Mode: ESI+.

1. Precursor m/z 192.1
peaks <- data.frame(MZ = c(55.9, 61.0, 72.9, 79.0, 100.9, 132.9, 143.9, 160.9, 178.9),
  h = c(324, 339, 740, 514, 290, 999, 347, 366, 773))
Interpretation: Likely inorganic or metal-containing ion. A better scan would help confirm this. Confidence 0.78. It comes off at 1.3 min.

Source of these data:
Acquired on: ABI Sciex 5600 TripleTOF
Study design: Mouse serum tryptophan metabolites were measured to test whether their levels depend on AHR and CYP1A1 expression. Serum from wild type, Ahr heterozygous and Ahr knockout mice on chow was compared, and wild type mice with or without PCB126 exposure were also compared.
Run type: standard
Run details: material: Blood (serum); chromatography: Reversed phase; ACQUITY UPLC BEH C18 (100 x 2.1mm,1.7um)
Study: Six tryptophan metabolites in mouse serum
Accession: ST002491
